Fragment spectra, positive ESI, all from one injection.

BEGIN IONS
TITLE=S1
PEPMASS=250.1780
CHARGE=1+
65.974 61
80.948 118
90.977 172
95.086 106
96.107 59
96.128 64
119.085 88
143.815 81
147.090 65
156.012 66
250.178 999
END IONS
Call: Composition C13H25NNaO2+; not identified further. Another ion of the same compound would help confirm this. Retention time: 350 s.

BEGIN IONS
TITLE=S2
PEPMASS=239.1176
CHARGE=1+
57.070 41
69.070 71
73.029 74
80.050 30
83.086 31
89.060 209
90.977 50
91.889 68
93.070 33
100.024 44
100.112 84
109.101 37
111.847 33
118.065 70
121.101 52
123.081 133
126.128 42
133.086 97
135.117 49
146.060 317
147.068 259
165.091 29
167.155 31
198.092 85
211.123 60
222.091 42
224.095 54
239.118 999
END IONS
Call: Tentative composition C15H15N2O+. A better scan would help confirm this. Retention time: 351 s.
Fragment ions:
239.118 = C15H15N2O+ precursor
224.095 = C14H12N2O+•
222.091 = C15H12NO+ (NH3 lost)
211.123 = C14H15N2+ (CO lost)
198.092 = C13H12NO+ (C2H3N lost)
147.068 = C9H9NO+•
146.060 = C9H8NO+ (C6H7N lost)
123.081 = C8H11O+ (C7H4N2 lost)
118.065 = C8H8N+ (C7H7NO lost)
93.070 = C7H9+ (C8H6N2O lost)
80.050 = C5H6N+ (C10H9NO lost)
69.070 = C5H9+ (C10H6N2O lost)
57.070 = C4H9+ (C11H6N2O lost)

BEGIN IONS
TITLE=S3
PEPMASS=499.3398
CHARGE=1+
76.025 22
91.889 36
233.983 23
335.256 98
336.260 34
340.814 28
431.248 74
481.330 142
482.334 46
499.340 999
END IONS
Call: Tentative composition C29H48NaO5+. Retention time: 351 s.

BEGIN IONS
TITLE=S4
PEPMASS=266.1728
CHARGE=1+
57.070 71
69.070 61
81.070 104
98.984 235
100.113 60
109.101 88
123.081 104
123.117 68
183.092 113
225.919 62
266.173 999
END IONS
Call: Ion C13H25NNaO3+, likely [M+Na]+ of C13H25NO3; structure open. Another ion of the same compound would help confirm this. Retention time: 352 s.
Fragment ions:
266.173 = C13H25NNaO3+ precursor
123.117 = C9H15+ (C4H10NNaO3 lost)
123.081 = C8H11O+ (C5H14NNaO2 lost)
109.101 = C8H13+ (C5H12NNaO3 lost)
100.113 = C6H14N+ (C7H11NaO3 lost)
81.070 = C6H9+ (C7H16NNaO3 lost)
69.070 = C5H9+ (C8H16NNaO3 lost)
57.070 = C4H9+

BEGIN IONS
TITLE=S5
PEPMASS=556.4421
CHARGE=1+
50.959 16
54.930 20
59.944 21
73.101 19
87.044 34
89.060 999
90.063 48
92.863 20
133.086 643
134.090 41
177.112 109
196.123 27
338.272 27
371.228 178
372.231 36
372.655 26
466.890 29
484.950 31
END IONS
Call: [M+NH4]+ of C28H58O9; probably Octaethylene glycol monododecyl ether, CCCCCCCCCCCCOCCOCCOCCOCCOCCOCCOCCOCCO or a near isomer. Class: Organooxygen compounds. Retention time: 353 s.
Chance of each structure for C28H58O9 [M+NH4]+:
0.73 Octaethylene glycol monododecyl ether, CCCCCCCCCCCCOCCOCCOCCOCCOCCOCCOCCOCCO
0.27 none of these
Fragment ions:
371.228 = C16H35O9+ (C12H27N lost)
177.112 = C8H17O4+
133.086 = C6H13O3+
89.060 = C4H9O2+

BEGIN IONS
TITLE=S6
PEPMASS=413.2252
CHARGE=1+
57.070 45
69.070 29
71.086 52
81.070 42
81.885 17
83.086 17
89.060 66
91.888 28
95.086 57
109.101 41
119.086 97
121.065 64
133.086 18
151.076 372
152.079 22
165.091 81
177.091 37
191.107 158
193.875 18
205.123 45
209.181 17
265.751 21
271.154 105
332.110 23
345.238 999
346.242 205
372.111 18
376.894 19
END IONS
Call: Fragments with one fitting formula: 151.076 C9H11O2+, 121.065 C8H9O+, 119.086 C9H11+, 95.086 C7H11+, 89.060 C4H9O2+, 71.086 C5H11+. No formula scored well. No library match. Retention time: 355 s.

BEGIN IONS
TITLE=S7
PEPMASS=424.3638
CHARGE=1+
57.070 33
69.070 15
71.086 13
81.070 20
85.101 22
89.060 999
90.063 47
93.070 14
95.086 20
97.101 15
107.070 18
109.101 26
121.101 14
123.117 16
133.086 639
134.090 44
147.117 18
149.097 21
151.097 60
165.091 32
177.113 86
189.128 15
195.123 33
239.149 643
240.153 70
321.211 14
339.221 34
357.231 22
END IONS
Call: [M+NH4]+ of C22H46O6; probably Laureth-5, CCCCCCCCCCCCOCCOCCOCCOCCOCCO or a near isomer. Class: Organooxygen compounds. Retention time: 357 s.
Chance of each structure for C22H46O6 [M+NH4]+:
0.49 Laureth-5, CCCCCCCCCCCCOCCOCCOCCOCCOCCO
0.17 CCCCCCCCCCC(C)OCCOCCOCCOCCOCCO
0.09 CCCCCCCCCC(CC)OCCOCCOCCOCCOCCO
0.04 CCCCCCCC(CCCC)OCCOCCOCCOCCOCCO
0.21 none of these
Fragment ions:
239.149 = C10H23O6+ (C12H27N lost)
151.097 = C6H15O4+

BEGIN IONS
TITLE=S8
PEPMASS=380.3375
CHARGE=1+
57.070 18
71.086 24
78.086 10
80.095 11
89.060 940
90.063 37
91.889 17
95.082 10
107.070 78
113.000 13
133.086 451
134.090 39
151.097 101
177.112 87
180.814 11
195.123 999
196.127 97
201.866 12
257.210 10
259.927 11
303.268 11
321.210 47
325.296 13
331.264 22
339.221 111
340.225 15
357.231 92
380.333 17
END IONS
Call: [M+NH4]+ of C20H42O5; a weak lead is 3,6,9,12-Tetraoxatetracosan-1-ol, CCCCCCCCCCCCOCCOCCOCCOCCO or something close to it. Class: Organooxygen compounds. Retention time: 358 s.
Chance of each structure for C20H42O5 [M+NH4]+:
0.69 3,6,9,12-Tetraoxatetracosan-1-ol, CCCCCCCCCCCCOCCOCCOCCOCCO
0.09 2-[2-[2-(2-dodecan-2-yloxyethoxy)ethoxy]ethoxy]ethanol, CCCCCCCCCCC(C)OCCOCCOCCOCCO
0.06 2-[2-[2-(2-dodecan-3-yloxyethoxy)ethoxy]ethoxy]ethanol, CCCCCCCCCC(CC)OCCOCCOCCOCCO
0.16 none of these
Fragment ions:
195.123 = C8H19O5+ (C12H27N lost)
151.097 = C6H15O4+
107.070 = C4H11O3+

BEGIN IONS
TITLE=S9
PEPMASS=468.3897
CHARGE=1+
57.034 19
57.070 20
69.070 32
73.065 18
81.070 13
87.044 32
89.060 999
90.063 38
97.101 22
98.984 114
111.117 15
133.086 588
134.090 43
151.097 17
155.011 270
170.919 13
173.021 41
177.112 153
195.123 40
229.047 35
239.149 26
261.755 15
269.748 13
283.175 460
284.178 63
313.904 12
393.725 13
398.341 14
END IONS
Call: Ion C24H54NO7+, likely [M+NH4]+ of C24H50O7; structure open. Retention time: 358 s.
Chance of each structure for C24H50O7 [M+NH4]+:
0.16 Hexaethylene glycol monododecyl ether, CCCCCCCCCCCCOCCOCCOCCOCCOCCOCCO
0.06 CCCCCCCC(CCCC)OCCOCCOCCOCCOCCOCCO
0.05 CCCCCCCCCCC(C)OCCOCCOCCOCCOCCOCCO (in silico)
0.73 none of these
Fragment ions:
283.175 = C12H27O7+ (C12H27N lost)

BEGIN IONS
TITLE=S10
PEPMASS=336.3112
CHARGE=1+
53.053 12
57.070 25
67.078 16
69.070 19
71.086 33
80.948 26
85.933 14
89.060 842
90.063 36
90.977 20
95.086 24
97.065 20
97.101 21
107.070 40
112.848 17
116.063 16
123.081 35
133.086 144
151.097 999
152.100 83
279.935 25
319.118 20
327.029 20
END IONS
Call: [M+NH4]+ of C18H38O4; probably Triethylene Glycol Monododecyl Ether, CCCCCCCCCCCCOCCOCCOCCO or a near isomer. Class: Organooxygen compounds. Retention time: 359 s.
Chance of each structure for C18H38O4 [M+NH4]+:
0.78 Triethylene Glycol Monododecyl Ether, CCCCCCCCCCCCOCCOCCOCCO
0.05 2-[2-(2-dodecan-2-yloxyethoxy)ethoxy]ethanol, CCCCCCCCCCC(C)OCCOCCOCCO
0.04 2-[2-(2-dodecan-3-yloxyethoxy)ethoxy]ethanol, CCCCCCCCCC(CC)OCCOCCOCCO
0.13 none of these
Fragment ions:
151.097 = C6H15O4+ (C12H27N lost)
107.070 = C4H11O3+

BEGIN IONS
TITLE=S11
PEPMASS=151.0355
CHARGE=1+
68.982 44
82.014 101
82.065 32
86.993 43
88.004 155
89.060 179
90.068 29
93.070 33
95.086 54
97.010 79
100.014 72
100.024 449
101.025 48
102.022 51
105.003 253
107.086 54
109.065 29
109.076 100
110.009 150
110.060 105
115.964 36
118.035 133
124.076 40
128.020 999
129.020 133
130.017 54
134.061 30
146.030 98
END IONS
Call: Reads as magnesium adduct ion (MgC5H7N2O2+). Retention time: 361 s.

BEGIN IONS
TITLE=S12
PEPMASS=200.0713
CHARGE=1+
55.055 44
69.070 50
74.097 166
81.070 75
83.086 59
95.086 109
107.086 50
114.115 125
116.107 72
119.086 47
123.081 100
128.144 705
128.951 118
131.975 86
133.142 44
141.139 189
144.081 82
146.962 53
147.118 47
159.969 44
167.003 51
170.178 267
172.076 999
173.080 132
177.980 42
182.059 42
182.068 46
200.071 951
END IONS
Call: Tentative composition C12H10NO2+. The call may need more than this one scan. Retention time: 363 s.

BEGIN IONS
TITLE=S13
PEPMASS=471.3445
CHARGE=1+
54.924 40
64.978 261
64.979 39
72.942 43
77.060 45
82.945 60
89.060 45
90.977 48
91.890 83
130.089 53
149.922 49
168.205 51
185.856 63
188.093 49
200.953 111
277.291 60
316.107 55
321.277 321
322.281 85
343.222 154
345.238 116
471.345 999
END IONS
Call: Tentative composition C28H48NaO4+. Another ion of the same compound would help confirm this. Retention time: 369 s.

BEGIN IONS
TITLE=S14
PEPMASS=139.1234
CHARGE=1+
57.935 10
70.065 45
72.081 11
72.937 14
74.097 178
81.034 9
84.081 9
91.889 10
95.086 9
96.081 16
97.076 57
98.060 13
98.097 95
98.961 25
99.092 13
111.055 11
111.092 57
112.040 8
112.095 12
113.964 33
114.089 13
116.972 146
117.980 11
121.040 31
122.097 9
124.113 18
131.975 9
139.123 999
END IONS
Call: Tentative composition C8H15N2+. A better scan would help confirm this. Retention time: 370 s.
Fragment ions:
139.123 = C8H15N2+ precursor
122.097 = C8H12N+ (NH3 lost)
111.092 = C6H11N2+ (C2H4 lost)
99.092 = C5H11N2+ (C3H4 lost)
98.097 = C6H12N+ (C2H3N lost)
97.076 = C5H9N2+ (C3H6 lost)
96.081 = C6H10N+ (C2H5N lost)
95.086 = C7H11+ (CH4N2 lost)
84.081 = C5H10N+ (C3H5N lost)
74.097 = C4H12N+ (C4H3N lost)
72.081 = C4H10N+ (C4H5N lost)
70.065 = C4H8N+ (C4H7N lost)

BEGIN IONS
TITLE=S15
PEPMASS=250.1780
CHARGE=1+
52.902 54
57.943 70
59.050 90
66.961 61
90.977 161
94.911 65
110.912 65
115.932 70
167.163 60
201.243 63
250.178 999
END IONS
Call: Tentative composition C13H25NNaO2+. Another ion of the same compound would help confirm this. Retention time: 372 s.

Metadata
Organism or sample type: Homo sapiens
Mass spectrometer: Q Exactive
Preparation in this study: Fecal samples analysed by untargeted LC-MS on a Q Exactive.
Material: feces
Clinical group: inflammatory bowel disease
Data set: IBD Stool Samples Metabolomics
MassIVE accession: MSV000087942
